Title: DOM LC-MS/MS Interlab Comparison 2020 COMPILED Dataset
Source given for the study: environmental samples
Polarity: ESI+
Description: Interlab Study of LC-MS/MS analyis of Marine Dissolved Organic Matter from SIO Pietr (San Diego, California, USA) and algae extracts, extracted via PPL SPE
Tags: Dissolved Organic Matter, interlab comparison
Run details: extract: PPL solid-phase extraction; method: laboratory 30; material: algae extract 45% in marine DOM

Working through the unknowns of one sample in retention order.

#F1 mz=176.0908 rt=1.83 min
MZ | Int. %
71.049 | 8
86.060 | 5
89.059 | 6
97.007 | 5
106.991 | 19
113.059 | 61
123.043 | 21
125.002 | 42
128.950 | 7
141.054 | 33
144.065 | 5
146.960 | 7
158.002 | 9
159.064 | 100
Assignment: C7H14NO4+; most likely C7H10O4 as [M+NH4]+. No structure assigned.
Assigned peaks: 71.049 C4H7O+; 89.059 C4H9O2+ (C3H5NO2 lost); 113.059 C6H9O2+ (CH5NO2 lost); 123.043 C7H7O2+ (2 H2O + NH3 lost); 141.054 C7H9O3+ (H2O + NH3 lost); 159.064 C7H11O4+ (NH3 lost)

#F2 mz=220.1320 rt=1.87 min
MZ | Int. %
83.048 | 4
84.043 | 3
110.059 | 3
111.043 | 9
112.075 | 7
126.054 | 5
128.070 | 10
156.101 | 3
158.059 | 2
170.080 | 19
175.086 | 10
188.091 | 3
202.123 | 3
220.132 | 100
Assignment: Ion formula C13H18NO2+; adduct and structure open. This scan alone may not settle the call.

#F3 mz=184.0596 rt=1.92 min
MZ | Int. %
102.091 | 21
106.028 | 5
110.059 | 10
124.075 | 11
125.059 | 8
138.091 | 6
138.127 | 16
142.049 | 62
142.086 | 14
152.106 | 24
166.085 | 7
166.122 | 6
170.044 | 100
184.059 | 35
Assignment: Best ion formula, uncertain: C8H10NO4+. The call may need more than this one scan.
Assigned peaks: 106.028 C6H4NO+ (C2H6O3 lost); 110.059 C6H8NO+ (C2H2O3 lost); 125.059 C7H9O2+ (CHNO2 lost); 142.049 C6H8NO3+ (C2H2O lost); 170.044 C7H8NO4+ (CH2 lost); 184.059 C8H10NO4+ (precursor)

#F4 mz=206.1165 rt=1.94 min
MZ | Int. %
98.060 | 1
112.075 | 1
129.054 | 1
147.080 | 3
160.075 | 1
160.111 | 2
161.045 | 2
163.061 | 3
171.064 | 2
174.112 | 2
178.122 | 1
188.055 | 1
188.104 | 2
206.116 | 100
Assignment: Best ion formula, uncertain: C12H16NO2+.

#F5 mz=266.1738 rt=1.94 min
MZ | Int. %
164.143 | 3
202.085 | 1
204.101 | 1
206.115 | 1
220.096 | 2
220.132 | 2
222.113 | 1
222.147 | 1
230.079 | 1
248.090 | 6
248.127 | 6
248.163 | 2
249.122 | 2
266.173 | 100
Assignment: Best ion formula, uncertain: C15H24NO3+.

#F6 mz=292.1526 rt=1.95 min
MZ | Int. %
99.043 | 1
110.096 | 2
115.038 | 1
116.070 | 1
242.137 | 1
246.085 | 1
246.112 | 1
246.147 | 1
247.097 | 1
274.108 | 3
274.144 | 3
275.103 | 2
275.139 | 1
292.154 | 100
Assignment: Best ion formula, uncertain: C16H22NO4+.
Assigned peaks: 99.043 C5H7O2+; 110.096 C7H12N+; 115.038 C5H7O3+; 116.070 C5H10NO2+; 242.137 C12H20NO4+ (C4H2 lost); 246.112 C14H16NO3+ (C2H6O lost); 246.147 C15H20NO2+ (CH2O2 lost); 292.154 C16H22NO4+ (precursor)

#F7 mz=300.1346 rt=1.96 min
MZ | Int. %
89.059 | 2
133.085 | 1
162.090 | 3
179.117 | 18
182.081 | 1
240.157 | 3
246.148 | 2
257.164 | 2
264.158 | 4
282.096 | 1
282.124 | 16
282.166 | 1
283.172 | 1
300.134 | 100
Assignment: Best ion formula, uncertain: C15H23ClNO3+. This scan alone may not settle the call.
Assigned peaks: 162.090 C10H12NO+; 182.081 C9H12NO3+; 240.157 C13H22NO3+ (C2HCl lost); 246.148 C15H20NO2+ (H3ClO lost); 264.158 C15H22NO3+ (HCl lost); 282.124 C15H21ClNO2+ (H2O lost); 300.134 C15H23ClNO3+ (precursor)

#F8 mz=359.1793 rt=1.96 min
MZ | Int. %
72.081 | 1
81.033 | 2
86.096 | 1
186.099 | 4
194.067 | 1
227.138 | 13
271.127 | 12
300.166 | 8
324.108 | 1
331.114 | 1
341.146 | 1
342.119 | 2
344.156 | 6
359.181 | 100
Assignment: Best ion formula, uncertain: C16H27N2O7+. This scan alone may not settle the call.
Assigned peaks: 72.081 C4H10N+; 81.033 C5H5O+; 86.096 C5H12N+; 227.138 C11H19N2O3+; 271.127 C12H19N2O5+ (C4H8O2 lost); 300.166 C14H24N2O5+•; 341.146 C16H23NO7+•; 344.156 C15H24N2O7+•; 359.181 C16H27N2O7+ (precursor)
